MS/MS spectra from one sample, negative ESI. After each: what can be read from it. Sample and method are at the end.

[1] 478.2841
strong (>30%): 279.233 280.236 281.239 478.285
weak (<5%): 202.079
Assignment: Best ion formula, uncertain: C23H43NO7P-. What was isolated is the M+2 isotope of that ion.

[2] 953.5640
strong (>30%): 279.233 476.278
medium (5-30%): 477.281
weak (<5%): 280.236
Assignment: Best ion formula, uncertain: C46H87N2O14P2-. Estimated probability 0.84.
Peak assignments: 279.233: C18H31O2- | 476.278: C23H43NO7P-

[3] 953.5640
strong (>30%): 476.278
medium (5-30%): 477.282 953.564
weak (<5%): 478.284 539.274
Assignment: Best ion formula, uncertain: C46H87N2O14P2-. This scan alone may not settle the call. Estimated probability 0.82.
Peak assignments: 476.278: C23H43NO7P- | 953.564: C46H87N2O14P2- precursor

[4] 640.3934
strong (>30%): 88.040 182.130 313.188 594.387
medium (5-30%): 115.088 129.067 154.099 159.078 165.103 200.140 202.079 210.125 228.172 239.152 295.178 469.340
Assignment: Composition C31H54N5O9-; not identified further. This scan alone may not settle the call. Estimated probability 0.98.
Peak assignments: 88.040: C3H6NO2- | 115.088: C5H11N2O- | 129.067: C5H9N2O2- | 154.099: C7H12N3O- | 159.078: C6H11N2O3- | 165.103: C9H13N2O- | 182.130: C9H16N3O- | 200.140: C9H18N3O2- | 210.125: C10H16N3O2- | 228.172: C11H22N3O2- | 239.152: C11H19N4O2- | 295.178: C14H23N4O3- | 313.188: C14H25N4O4- | 469.340: C24H45N4O5- loss of C7H9NO4 | 594.387: C30H52N5O7- loss of CH2O2

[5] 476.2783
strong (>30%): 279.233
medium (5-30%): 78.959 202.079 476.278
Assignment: Probably LPE 18:2, C23H44NO7P, as [M-H]-. Estimated probability 0.81.
Peak assignments: 78.959: O3P- | 279.233: C18H31O2- loss of C5H12NO5P | 476.278: C23H43NO7P- precursor

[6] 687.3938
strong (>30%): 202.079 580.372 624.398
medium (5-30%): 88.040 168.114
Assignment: Small ions: 168.114 C8H14N3O-, 88.040 C3H6NO2-.

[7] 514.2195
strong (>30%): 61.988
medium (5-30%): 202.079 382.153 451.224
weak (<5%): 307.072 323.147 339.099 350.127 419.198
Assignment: Formula candidates: C26H32N3O8- (94% of fragment height).

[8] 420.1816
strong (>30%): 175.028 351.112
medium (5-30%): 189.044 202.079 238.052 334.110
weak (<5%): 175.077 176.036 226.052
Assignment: C25H26NO5-; most likely C25H27NO5 as [M-H]-. No structure assigned. Estimated probability 0.87.
Peak assignments: 175.028: C9H5NO3-• | 175.077: C11H11O2- | 176.036: C9H6NO3- | 238.052: C14H8NO3- loss of C11H18O2 | 351.112: C20H17NO5-•

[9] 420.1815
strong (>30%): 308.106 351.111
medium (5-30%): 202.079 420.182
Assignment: C25H26NO5-; most likely C25H27NO5 as [M-H]-. No structure assigned. Estimated probability 0.72.
Peak assignments: 308.106: C19H16O4-• | 351.111: C20H17NO5-• | 420.182: C25H26NO5- precursor

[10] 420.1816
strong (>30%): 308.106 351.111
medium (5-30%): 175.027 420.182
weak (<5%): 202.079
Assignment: C25H26NO5-; most likely C25H27NO5 as [M-H]-. No structure assigned. Estimated probability 0.72.
Peak assignments: 308.106: C19H16O4-• | 351.111: C20H17NO5-• | 420.182: C25H26NO5- precursor

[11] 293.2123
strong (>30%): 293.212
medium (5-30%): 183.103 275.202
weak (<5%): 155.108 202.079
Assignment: Probably FA 18:3;O, C18H30O3, as [M-H]-. Estimated probability 0.80.
Peak assignments: 155.108: C9H15O2- loss of C9H14O | 183.103: C10H15O3- loss of C8H14 | 275.202: C18H27O2- loss of H2O | 293.212: C18H29O3- precursor

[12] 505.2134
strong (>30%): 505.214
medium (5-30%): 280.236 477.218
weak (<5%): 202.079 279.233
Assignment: [M-H]- of C32H30N2O4; best candidate, uncertain: Asterriquinone, C=CC(C)(C)n1cc(C2=C(O)C(=O)C(c3cn(C(C)(C)C=C)c4ccccc34)=C(O)C2=O)c2ccccc21. Likely class: Indoles and derivatives. This scan alone may not settle the call. Estimated probability 0.51.
Ranked candidates for C32H30N2O4 [M-H]-: Asterriquinone, C=CC(C)(C)n1cc(C2=C(O)C(=O)C(c3cn(C(C)(C)C=C)c4ccccc34)=C(O)C2=O)c2ccccc21 (51%) | C=CC(C)(C)n1cc(C2=C(O)C(=O)C(c3cc4ccccc4n3C(C)(C)C=C)=C(O)C2=O)c2ccccc21 (5%) | C=CC(C)(C)c1[nH]c2ccccc2c1C1=C(O)C(=O)C(c2cn(C(C)(C)C=C)c3ccccc23)=C(O)C1=O (in silico) (4%) | not listed (40%)
Peak assignments: 477.218: C31H29N2O3- loss of CO | 505.214: C32H29N2O4- precursor

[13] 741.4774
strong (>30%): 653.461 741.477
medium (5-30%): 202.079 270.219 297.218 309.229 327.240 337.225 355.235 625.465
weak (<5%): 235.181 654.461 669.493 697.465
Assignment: No annotation.

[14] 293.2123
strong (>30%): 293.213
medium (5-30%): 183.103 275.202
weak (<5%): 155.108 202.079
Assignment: Probably FA 18:3;O, C18H30O3, as [M-H]-. Estimated probability 0.80.
Peak assignments: 155.108: C9H15O2- loss of C9H14O | 183.103: C10H15O3- loss of C8H14 | 275.202: C18H27O2- loss of H2O | 293.213: C18H29O3- precursor

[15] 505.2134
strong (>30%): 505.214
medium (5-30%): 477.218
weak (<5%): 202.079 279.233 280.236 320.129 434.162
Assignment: [M-H]- of C32H30N2O4; best candidate, uncertain: Asterriquinone, C=CC(C)(C)n1cc(C2=C(O)C(=O)C(c3cn(C(C)(C)C=C)c4ccccc34)=C(O)C2=O)c2ccccc21. Likely class: Indoles and derivatives. This scan alone may not settle the call. Estimated probability 0.51.
Ranked candidates for C32H30N2O4 [M-H]-: Asterriquinone, C=CC(C)(C)n1cc(C2=C(O)C(=O)C(c3cn(C(C)(C)C=C)c4ccccc34)=C(O)C2=O)c2ccccc21 (51%) | C=CC(C)(C)n1cc(C2=C(O)C(=O)C(c3cc4ccccc4n3C(C)(C)C=C)=C(O)C2=O)c2ccccc21 (5%) | C=CC(C)(C)c1[nH]c2ccccc2c1C1=C(O)C(=O)C(c2cn(C(C)(C)C=C)c3ccccc23)=C(O)C1=O (in silico) (4%) | not listed (40%)
Peak assignments: 320.129: C20H18NO3- loss of C12H11NO | 477.218: C31H29N2O3- loss of CO | 505.214: C32H29N2O4- precursor

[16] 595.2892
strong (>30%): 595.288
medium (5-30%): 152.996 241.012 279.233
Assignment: Probably LPI 18:2, C27H49O12P, as [M-H]-. Estimated probability 0.84.
Peak assignments: 152.996: C3H6O5P- | 241.012: C6H10O8P- | 279.233: C18H31O2- | 595.288: C27H48O12P- precursor

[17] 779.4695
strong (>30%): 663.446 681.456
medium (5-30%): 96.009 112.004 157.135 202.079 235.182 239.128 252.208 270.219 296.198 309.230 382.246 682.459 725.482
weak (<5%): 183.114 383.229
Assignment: Small ions: 157.135 C8H17N2O-, 112.004 C4H2NO3-, 96.009 C4H2NO2-.

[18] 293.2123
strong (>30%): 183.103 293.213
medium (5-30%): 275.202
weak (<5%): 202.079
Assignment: Probably FA 18:3;O, C18H30O3, as [M-H]-. Estimated probability 0.80.
Peak assignments: 183.103: C10H15O3- loss of C8H14 | 275.202: C18H27O2- loss of H2O | 293.213: C18H29O3- precursor

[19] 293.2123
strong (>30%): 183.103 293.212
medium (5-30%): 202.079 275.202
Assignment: Probably FA 18:3;O, C18H30O3, as [M-H]-. Estimated probability 0.79.
Peak assignments: 183.103: C10H15O3- loss of C8H14 | 275.202: C18H27O2- loss of H2O | 293.212: C18H29O3- precursor

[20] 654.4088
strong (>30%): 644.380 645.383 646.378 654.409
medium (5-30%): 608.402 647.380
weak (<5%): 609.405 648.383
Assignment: Composition C32H56N5O9-; not identified further. This scan alone may not settle the call. Much of the strong signal is not assigned to this ion.

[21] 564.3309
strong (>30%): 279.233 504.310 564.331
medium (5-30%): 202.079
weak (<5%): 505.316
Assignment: A weak lead: LPC 18:2, C26H50NO7P, [M+HCOO]-. Estimated probability 0.51.
Peak assignments: 279.233: C18H31O2- | 504.310: C25H47NO7P- loss of C2H4O2 | 564.331: C27H51NO9P- precursor

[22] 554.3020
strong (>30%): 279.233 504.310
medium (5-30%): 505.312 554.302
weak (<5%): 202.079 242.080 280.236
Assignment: Best ion formula, uncertain: C26H50ClNO7P-.
